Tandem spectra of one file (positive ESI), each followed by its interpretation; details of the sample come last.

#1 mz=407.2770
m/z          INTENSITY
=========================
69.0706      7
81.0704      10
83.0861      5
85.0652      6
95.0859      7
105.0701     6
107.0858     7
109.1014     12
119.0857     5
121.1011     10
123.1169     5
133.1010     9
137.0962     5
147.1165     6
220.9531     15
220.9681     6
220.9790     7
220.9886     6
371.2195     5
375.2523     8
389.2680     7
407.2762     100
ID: Best ion formula, uncertain: C22H40NaO5+. This ion alone may not settle the call. Retention time: 623 s.
Fragment ions: 69.0706: C5H9+; 81.0704: C6H9+; 83.0861: C6H11+; 85.0652: C5H9O+; 95.0859: C7H11+; 105.0701: C8H9+; 107.0858: C8H11+; 109.1014: C8H13+; 119.0857: C9H11+; 121.1011: C9H13+; 123.1169: C9H15+; 133.1010: C10H13+; 137.0962: C9H13O+; 147.1165: C11H15+; 375.2523: C21H36NaO4+ (loss of CH4O); 389.2680: C22H38NaO4+ (loss of H2O); 407.2762: C22H40NaO5+ precursor

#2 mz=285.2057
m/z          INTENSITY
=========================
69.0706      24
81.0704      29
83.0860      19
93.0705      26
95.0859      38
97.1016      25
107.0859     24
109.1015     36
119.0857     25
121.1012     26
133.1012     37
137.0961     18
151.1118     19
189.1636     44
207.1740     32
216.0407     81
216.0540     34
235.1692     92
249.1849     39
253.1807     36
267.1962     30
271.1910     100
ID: C16H29O4+; most likely C16H28O4 as [M+H]+. No structure assigned. Retention time: 592 s.
Fragment ions: 69.0706: C5H9+; 81.0704: C6H9+; 83.0860: C6H11+; 93.0705: C7H9+; 95.0859: C7H11+; 97.1016: C7H13+; 107.0859: C8H11+; 109.1015: C8H13+; 119.0857: C9H11+; 121.1012: C9H13+; 133.1012: C10H13+; 137.0961: C9H13O+; 151.1118: C10H15O+; 189.1636: C14H21+ (loss of C2H8O4); 207.1740: C14H23O+ (loss of C2H6O3); 235.1692: C15H23O2+ (loss of CH6O2); 249.1849: C16H25O2+ (loss of 2 H2O); 253.1807: C15H25O3+ (loss of CH4O); 267.1962: C16H27O3+ (loss of H2O); 271.1910: C15H27O4+ (loss of CH2)

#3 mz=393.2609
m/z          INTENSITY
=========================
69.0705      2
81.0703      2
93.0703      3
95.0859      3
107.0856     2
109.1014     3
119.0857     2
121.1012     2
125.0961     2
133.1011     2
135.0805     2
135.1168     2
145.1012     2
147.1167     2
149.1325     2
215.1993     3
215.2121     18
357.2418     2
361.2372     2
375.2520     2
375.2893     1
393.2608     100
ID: C21H38NaO5+; most likely C21H38O5 as [M+Na]+. No structure assigned. This ion alone may not settle the call. Retention time: 621 s.
Fragment ions: 69.0705: C5H9+; 81.0703: C6H9+; 93.0703: C7H9+; 95.0859: C7H11+; 107.0856: C8H11+; 109.1014: C8H13+; 119.0857: C9H11+; 121.1012: C9H13+; 125.0961: C8H13O+; 133.1011: C10H13+; 135.0805: C9H11O+; 135.1168: C10H15+; 145.1012: C11H13+; 147.1167: C11H15+; 149.1325: C11H17+; 375.2520: C21H36NaO4+ (loss of H2O); 393.2608: C21H38NaO5+ precursor

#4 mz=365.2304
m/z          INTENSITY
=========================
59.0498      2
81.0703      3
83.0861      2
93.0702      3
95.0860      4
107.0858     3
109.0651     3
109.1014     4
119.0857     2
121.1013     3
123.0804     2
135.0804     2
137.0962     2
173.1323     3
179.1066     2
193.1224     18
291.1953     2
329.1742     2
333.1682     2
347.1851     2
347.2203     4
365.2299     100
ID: Losses from the precursor: H2O to 347.2203. Small ions: 173.1323 C13H17+, 137.0962 C9H13O+, 135.0804 C9H11O+, 123.0804 C8H11O+, 121.1013 C9H13+, 119.0857 C9H11+, 109.1014 C8H13+, 109.0651 C7H9O+, 107.0858 C8H11+, 95.0860 C7H11+, 93.0702 C7H9+, 83.0861 C6H11+, 81.0703 C6H9+. Candidate ion formulas, none certain: C19H34NaO5+ (score 0.15, explains 87%). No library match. Retention time: 560 s.

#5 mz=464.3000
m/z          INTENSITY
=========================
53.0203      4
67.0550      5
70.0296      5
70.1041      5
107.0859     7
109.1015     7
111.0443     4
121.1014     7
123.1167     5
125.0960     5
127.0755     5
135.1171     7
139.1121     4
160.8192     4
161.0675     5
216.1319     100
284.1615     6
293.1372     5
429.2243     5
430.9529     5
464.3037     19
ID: Small ions: 135.1171 C10H15+, 127.0755 C7H11O2+, 125.0960 C8H13O+, 121.1014 C9H13+, 109.1015 C8H13+, 107.0859 C8H11+. Formula: undetermined. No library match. Retention time: 585 s.

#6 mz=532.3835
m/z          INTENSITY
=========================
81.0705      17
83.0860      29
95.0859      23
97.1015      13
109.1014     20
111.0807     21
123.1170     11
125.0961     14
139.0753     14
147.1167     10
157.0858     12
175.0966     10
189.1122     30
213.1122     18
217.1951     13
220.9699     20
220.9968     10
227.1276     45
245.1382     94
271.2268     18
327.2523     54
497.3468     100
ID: Best ion formula, uncertain: C28H54NO8+. Retention time: 643 s.
Fragment ions: 81.0705: C6H9+; 83.0860: C6H11+; 95.0859: C7H11+; 97.1015: C7H13+; 109.1014: C8H13+; 111.0807: C7H11O+; 123.1170: C9H15+; 125.0961: C8H13O+; 139.0753: C8H11O2+; 147.1167: C11H15+; 157.0858: C8H13O3+; 175.0966: C8H15O4+; 189.1122: C9H17O4+; 213.1122: C11H17O4+; 217.1951: C16H25+; 227.1276: C12H19O4+; 245.1382: C12H21O5+; 271.2268: C16H31O3+; 497.3468: C28H49O7+ (loss of H2O + NH3)

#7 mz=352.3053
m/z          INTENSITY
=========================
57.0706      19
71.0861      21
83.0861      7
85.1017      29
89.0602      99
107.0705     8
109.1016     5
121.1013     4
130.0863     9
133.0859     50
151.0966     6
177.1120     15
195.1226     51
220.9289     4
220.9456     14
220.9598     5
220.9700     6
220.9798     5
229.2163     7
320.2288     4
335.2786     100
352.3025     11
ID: C18H42NO5+; most likely C18H38O5 as [M+NH4]+. No structure assigned. Retention time: 606 s.
Fragment ions: 57.0706: C4H9+; 71.0861: C5H11+; 83.0861: C6H11+; 85.1017: C6H13+; 107.0705: C4H11O3+; 109.1016: C8H13+; 121.1013: C9H13+; 151.0966: C6H15O4+; 195.1226: C8H19O5+; 352.3025: C18H42NO5+ precursor
Chance of each structure for C18H38O5 [M+NH4]+: 2-[2-[2-(2-decoxyethoxy)ethoxy]ethoxy]ethanol, CCCCCCCCCCOCCOCCOCCOCCO 0.37; 2-[2-[2-[2-(8-methylnonoxy)ethoxy]ethoxy]ethoxy]ethanol, CC(C)CCCCCCCOCCOCCOCCOCCO 0.05; none of these 0.58

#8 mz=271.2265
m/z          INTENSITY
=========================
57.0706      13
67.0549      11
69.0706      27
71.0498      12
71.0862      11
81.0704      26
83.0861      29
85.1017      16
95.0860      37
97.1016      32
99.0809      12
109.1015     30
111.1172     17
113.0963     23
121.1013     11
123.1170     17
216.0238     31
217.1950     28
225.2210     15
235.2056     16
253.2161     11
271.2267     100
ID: C16H31O3+; most likely C16H30O3 as [M+H]+. No structure assigned. Retention time: 651 s.
Fragment ions: 57.0706: C4H9+; 67.0549: C5H7+; 69.0706: C5H9+; 71.0498: C4H7O+; 71.0862: C5H11+; 81.0704: C6H9+; 83.0861: C6H11+; 85.1017: C6H13+; 95.0860: C7H11+; 97.1016: C7H13+; 99.0809: C6H11O+; 109.1015: C8H13+; 111.1172: C8H15+; 113.0963: C7H13O+; 121.1013: C9H13+; 123.1170: C9H15+; 217.1950: C16H25+ (loss of 3 H2O); 225.2210: C15H29O+ (loss of CH2O2); 235.2056: C16H27O+ (loss of 2 H2O); 253.2161: C16H29O2+ (loss of H2O); 271.2267: C16H31O3+ precursor

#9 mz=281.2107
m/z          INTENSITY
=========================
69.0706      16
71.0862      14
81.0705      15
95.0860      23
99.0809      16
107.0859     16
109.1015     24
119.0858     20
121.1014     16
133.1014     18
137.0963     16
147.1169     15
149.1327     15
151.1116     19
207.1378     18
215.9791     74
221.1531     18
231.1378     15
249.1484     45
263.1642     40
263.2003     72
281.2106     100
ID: C17H29O3+; most likely C17H28O3 as [M+H]+. No structure assigned. Retention time: 559 s.
Fragment ions: 69.0706: C5H9+; 71.0862: C5H11+; 81.0705: C6H9+; 95.0860: C7H11+; 99.0809: C6H11O+; 107.0859: C8H11+; 109.1015: C8H13+; 119.0858: C9H11+; 121.1014: C9H13+; 133.1014: C10H13+; 137.0963: C9H13O+; 147.1169: C11H15+; 149.1327: C11H17+; 151.1116: C10H15O+; 207.1378: C13H19O2+ (loss of C4H10O); 221.1531: C14H21O2+ (loss of C3H8O); 263.2003: C17H27O2+ (loss of H2O); 281.2106: C17H29O3+ precursor

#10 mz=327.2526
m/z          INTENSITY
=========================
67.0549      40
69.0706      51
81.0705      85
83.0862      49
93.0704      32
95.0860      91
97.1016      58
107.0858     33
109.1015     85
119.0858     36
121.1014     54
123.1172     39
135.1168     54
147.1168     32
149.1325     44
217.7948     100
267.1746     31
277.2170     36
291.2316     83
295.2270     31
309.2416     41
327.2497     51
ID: Losses from the precursor: H2O to 309.2416, CH4O to 295.2270, 2 H2O to 291.2316. Small ions: 149.1325 C11H17+, 135.1168 C10H15+, 123.1172 C9H15+, 121.1014 C9H13+, 119.0858 C9H11+, 109.1015 C8H13+, 107.0858 C8H11+, 97.1016 C7H13+, 95.0860 C7H11+, 93.0704 C7H9+, 83.0862 C6H11+, 81.0705 C6H9+. Formula: undetermined. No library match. Retention time: 595 s.

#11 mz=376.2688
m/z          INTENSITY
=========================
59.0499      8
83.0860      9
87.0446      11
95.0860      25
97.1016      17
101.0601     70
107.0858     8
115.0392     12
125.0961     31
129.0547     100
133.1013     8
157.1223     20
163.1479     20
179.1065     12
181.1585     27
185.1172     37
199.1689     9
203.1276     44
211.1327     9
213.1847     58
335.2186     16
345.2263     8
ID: C19H38NO6+; most likely C19H34O6 as [M+NH4]+. No structure assigned. Likely class: Fatty Acyls. Retention time: 629 s.
Fragment ions: 59.0499: C3H7O+; 83.0860: C6H11+; 87.0446: C4H7O2+; 95.0860: C7H11+; 97.1016: C7H13+; 101.0601: C5H9O2+; 107.0858: C8H11+; 115.0392: C5H7O3+; 125.0961: C8H13O+; 129.0547: C6H9O3+; 133.1013: C10H13+; 157.1223: C9H17O2+; 163.1479: C12H19+; 179.1065: C11H15O2+; 181.1585: C12H21O+; 185.1172: C10H17O3+; 199.1689: C12H23O2+; 203.1276: C10H19O4+; 213.1847: C13H25O2+

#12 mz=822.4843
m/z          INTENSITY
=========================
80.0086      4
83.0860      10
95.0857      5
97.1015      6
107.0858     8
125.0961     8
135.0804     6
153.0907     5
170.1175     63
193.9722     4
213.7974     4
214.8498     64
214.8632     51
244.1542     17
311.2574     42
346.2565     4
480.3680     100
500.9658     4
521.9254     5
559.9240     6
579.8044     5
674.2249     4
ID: Small ions: 170.1175 C9H16NO2+, 135.0804 C9H11O+, 125.0961 C8H13O+, 107.0858 C8H11+, 97.1015 C7H13+, 83.0860 C6H11+. Formula: undetermined. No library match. Retention time: 573 s.

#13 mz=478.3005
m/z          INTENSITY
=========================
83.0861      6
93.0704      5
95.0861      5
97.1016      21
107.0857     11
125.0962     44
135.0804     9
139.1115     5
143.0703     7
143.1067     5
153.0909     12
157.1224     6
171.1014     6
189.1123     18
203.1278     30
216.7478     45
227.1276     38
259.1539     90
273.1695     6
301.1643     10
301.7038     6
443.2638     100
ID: Best ion formula, uncertain: C23H44NO9+. Retention time: 573 s.
Fragment ions: 83.0861: C6H11+; 93.0704: C7H9+; 95.0861: C7H11+; 97.1016: C7H13+; 107.0857: C8H11+; 125.0962: C8H13O+; 135.0804: C9H11O+; 139.1115: C9H15O+; 143.0703: C7H11O3+; 143.1067: C8H15O2+; 153.0909: C9H13O2+; 157.1224: C9H17O2+; 171.1014: C9H15O3+; 189.1123: C9H17O4+; 203.1278: C10H19O4+; 227.1276: C12H19O4+; 259.1539: C13H23O5+; 273.1695: C14H25O5+; 301.1643: C15H25O6+; 443.2638: C23H39O8+ (loss of H2O + NH3)

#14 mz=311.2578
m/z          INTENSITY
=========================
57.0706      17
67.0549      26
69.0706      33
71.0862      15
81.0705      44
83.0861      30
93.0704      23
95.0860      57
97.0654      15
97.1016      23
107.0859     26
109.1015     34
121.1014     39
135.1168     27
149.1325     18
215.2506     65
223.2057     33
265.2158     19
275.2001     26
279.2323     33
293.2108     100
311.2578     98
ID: Composition C19H35O3+; not identified further. Retention time: 637 s.
Fragment ions: 57.0706: C4H9+; 67.0549: C5H7+; 69.0706: C5H9+; 71.0862: C5H11+; 81.0705: C6H9+; 83.0861: C6H11+; 93.0704: C7H9+; 95.0860: C7H11+; 97.0654: C6H9O+; 97.1016: C7H13+; 107.0859: C8H11+; 109.1015: C8H13+; 121.1014: C9H13+; 135.1168: C10H15+; 149.1325: C11H17+; 223.2057: C15H27O+ (loss of C4H8O2); 265.2158: C17H29O2+ (loss of C2H6O); 279.2323: C18H31O2+ (loss of CH4O); 311.2578: C19H35O3+ precursor

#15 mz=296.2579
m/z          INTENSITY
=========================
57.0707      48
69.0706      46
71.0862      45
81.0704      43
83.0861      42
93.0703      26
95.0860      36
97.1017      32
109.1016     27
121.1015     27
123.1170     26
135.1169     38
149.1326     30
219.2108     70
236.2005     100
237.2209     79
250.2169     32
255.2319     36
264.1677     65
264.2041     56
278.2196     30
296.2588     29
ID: Best ion formula, uncertain: C18H34NO2+. Retention time: 601 s.
Fragment ions: 57.0707: C4H9+; 69.0706: C5H9+; 71.0862: C5H11+; 81.0704: C6H9+; 83.0861: C6H11+; 93.0703: C7H9+; 95.0860: C7H11+; 97.1017: C7H13+; 109.1016: C8H13+; 121.1015: C9H13+; 123.1170: C9H15+; 135.1169: C10H15+; 149.1326: C11H17+; 219.2108: C16H27+ (loss of C2H7NO2); 236.2005: C15H26NO+ (loss of C3H8O); 237.2209: C16H29O+ (loss of C2H5NO); 250.2169: C16H28NO+ (loss of C2H6O); 255.2319: C16H31O2+ (loss of C2H3N); 296.2588: C18H34NO2+ precursor

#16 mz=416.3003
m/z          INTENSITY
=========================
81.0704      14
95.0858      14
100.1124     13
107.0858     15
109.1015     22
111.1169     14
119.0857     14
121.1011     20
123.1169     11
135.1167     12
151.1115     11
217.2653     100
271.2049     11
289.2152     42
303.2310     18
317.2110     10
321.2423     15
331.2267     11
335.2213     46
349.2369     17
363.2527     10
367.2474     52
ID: Best ion formula, uncertain: C22H42NO6+. Retention time: 590 s.
Fragment ions: 81.0704: C6H9+; 95.0858: C7H11+; 100.1124: C6H14N+; 107.0858: C8H11+; 109.1015: C8H13+; 111.1169: C8H15+; 119.0857: C9H11+; 121.1011: C9H13+; 123.1169: C9H15+; 135.1167: C10H15+; 151.1115: C10H15O+; 317.2110: C20H29O3+ (loss of C2H13NO3); 321.2423: C20H33O3+ (loss of C2H9NO3); 331.2267: C21H31O3+ (loss of CH11NO3); 335.2213: C20H31O4+ (loss of C2H11NO2); 349.2369: C21H33O4+ (loss of CH9NO2); 363.2527: C22H35O4+ (loss of 2 H2O + NH3); 367.2474: C21H35O5+ (loss of CH7NO)

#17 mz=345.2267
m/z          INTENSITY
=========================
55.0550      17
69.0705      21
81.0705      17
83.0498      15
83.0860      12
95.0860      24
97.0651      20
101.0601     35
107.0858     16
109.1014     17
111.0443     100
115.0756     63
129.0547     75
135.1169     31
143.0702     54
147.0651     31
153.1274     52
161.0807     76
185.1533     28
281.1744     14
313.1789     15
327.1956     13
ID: Candidate ion formulas, none certain: C18H33O6+ (score 0.83, explains 89%). Top candidate: [M+H]+ of C18H32O6. If C18H33O6+: fragments: 281.1744 C16H25O4+, 185.1533 C11H21O2+, 161.0807 C7H13O4+, 153.1274 C10H17O+, 147.0651 C6H11O4+, 143.0702 C7H11O3+, 135.1169 C10H15+, 129.0547 C6H9O3+, 115.0756 C6H11O2+, 111.0443 C6H7O2+, 109.1014 C8H13+, 107.0858 C8H11+, 101.0601 C5H9O2+, 97.0651 C6H9O+, 95.0860 C7H11+, 83.0860 C6H11+, 83.0498 C5H7O+, 81.0705 C6H9+, 69.0705 C5H9+, 55.0550 C4H7+. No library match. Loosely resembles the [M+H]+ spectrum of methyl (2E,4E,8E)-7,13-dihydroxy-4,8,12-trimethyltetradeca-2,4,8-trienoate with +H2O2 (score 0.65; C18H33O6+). Retention time: 605 s.

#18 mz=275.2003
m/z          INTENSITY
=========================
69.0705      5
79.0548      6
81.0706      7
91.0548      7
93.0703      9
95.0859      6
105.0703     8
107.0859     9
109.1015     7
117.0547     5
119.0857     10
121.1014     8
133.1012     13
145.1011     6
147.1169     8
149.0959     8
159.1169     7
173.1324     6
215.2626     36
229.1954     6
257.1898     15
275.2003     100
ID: Composition C18H27O2+; not identified further. Likely class: Fatty Acyls. Retention time: 644 s.
Fragment ions: 69.0705: C5H9+; 79.0548: C6H7+; 81.0706: C6H9+; 91.0548: C7H7+; 93.0703: C7H9+; 95.0859: C7H11+; 105.0703: C8H9+; 107.0859: C8H11+; 109.1015: C8H13+; 119.0857: C9H11+; 121.1014: C9H13+; 133.1012: C10H13+; 145.1011: C11H13+; 147.1169: C11H15+; 149.0959: C10H13O+; 159.1169: C12H15+; 173.1324: C13H17+; 229.1954: C17H25+ (loss of CH2O2); 257.1898: C18H25O+ (loss of H2O); 275.2003: C18H27O2+ precursor

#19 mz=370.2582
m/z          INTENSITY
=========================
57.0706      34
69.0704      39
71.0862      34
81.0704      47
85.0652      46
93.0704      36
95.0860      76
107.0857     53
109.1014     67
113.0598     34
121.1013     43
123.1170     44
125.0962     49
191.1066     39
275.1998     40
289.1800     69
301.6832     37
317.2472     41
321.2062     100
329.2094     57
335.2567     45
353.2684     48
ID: C20H36NO5+; most likely C20H32O5 as [M+NH4]+. No structure assigned. Retention time: 619 s.
Fragment ions: 57.0706: C4H9+; 69.0704: C5H9+; 71.0862: C5H11+; 81.0704: C6H9+; 85.0652: C5H9O+; 93.0704: C7H9+; 95.0860: C7H11+; 107.0857: C8H11+; 109.1014: C8H13+; 113.0598: C6H9O2+; 121.1013: C9H13+; 123.1170: C9H15+; 125.0962: C8H13O+; 191.1066: C12H15O2+; 289.1800: C18H25O3+ (loss of C2H11NO2); 321.2062: C19H29O4+ (loss of CH7NO)

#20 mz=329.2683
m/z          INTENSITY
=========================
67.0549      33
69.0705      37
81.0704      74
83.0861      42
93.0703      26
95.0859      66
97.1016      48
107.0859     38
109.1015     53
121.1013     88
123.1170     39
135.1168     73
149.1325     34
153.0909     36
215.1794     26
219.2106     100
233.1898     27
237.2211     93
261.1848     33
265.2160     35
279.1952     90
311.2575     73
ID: A weak lead: MG 16:1, C19H36O4, [M+H]+. Retention time: 562 s.
Fragment ions: 67.0549: C5H7+; 69.0705: C5H9+; 81.0704: C6H9+; 83.0861: C6H11+; 93.0703: C7H9+; 95.0859: C7H11+; 97.1016: C7H13+; 107.0859: C8H11+; 109.1015: C8H13+; 121.1013: C9H13+; 123.1170: C9H15+; 135.1168: C10H15+; 149.1325: C11H17+; 153.0909: C9H13O2+; 215.1794: C16H23+; 219.2106: C16H27+; 233.1898: C16H25O+ (loss of C3H12O3); 237.2211: C16H29O+ (loss of C3H8O3); 265.2160: C17H29O2+ (loss of C2H8O2)

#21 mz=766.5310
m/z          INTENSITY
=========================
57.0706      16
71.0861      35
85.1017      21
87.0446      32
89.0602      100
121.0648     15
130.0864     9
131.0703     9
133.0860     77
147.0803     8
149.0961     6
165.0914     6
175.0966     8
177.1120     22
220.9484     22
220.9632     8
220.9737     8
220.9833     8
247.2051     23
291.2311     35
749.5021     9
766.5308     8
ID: [M+NH4]+ of C39H72O13; a weak lead is CCCCCCCCCc1ccc(OCCOCCOCCOCCOCCOCCOCCOCCOCCOCCOCCOCCO)cc1 or something close to it. Retention time: 626 s.
Fragment ions: 57.0706: C4H9+; 71.0861: C5H11+; 85.1017: C6H13+; 87.0446: C4H7O2+; 89.0602: C4H9O2+; 121.0648: C8H9O+; 131.0703: C6H11O3+; 133.0860: C6H13O3+; 147.0803: C10H11O+; 149.0961: C10H13O+; 165.0914: C10H13O2+; 175.0966: C8H15O4+; 177.1120: C8H17O4+; 247.2051: C17H27O+; 766.5308: C39H76NO13+ precursor
Chance of each structure for C39H72O13 [M+NH4]+: CCCCCCCCCc1ccc(OCCOCCOCCOCCOCCOCCOCCOCCOCCOCCOCCOCCO)cc1 0.33; CCCCCCC(C)(C)c1ccc(OCCOCCOCCOCCOCCOCCOCCOCCOCCOCCOCCOCCO)cc1 0.04; none of these 0.63

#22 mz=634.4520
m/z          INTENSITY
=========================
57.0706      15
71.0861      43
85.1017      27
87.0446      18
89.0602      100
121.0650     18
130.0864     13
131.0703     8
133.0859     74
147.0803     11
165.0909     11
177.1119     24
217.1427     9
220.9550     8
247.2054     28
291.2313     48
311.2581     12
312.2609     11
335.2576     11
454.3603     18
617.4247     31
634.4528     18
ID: [M+NH4]+ of C33H60O10; best candidate, uncertain: Nonoxynol-9, CCCCCCCCCc1ccc(OCCOCCOCCOCCOCCOCCOCCOCCOCCO)cc1. Retention time: 631 s.
Fragment ions: 57.0706: C4H9+; 71.0861: C5H11+; 85.1017: C6H13+; 87.0446: C4H7O2+; 89.0602: C4H9O2+; 121.0650: C8H9O+; 131.0703: C6H11O3+; 133.0859: C6H13O3+; 147.0803: C10H11O+; 165.0909: C10H13O2+; 177.1119: C8H17O4+; 247.2054: C17H27O+; 311.2581: C19H35O3+; 335.2576: C21H35O3+; 634.4528: C33H64NO10+ precursor
Chance of each structure for C33H60O10 [M+NH4]+: Nonoxynol-9, CCCCCCCCCc1ccc(OCCOCCOCCOCCOCCOCCOCCOCCOCCO)cc1 0.53; CCCCCCC(C)(C)c1ccc(OCCOCCOCCOCCOCCOCCOCCOCCOCCO)cc1 0.08; CCC(C)CC(C)(CC)c1ccc(OCCOCCOCCOCCOCCOCCOCCOCCOCCO)cc1 0.06; CCC(C)CCC(CC)c1ccc(OCCOCCOCCOCCOCCOCCOCCOCCOCCO)cc1 0.06; none of these 0.27

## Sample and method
Study organism: Synechococcus and Environmental
MS platform: Q-Exactive HF
Preparation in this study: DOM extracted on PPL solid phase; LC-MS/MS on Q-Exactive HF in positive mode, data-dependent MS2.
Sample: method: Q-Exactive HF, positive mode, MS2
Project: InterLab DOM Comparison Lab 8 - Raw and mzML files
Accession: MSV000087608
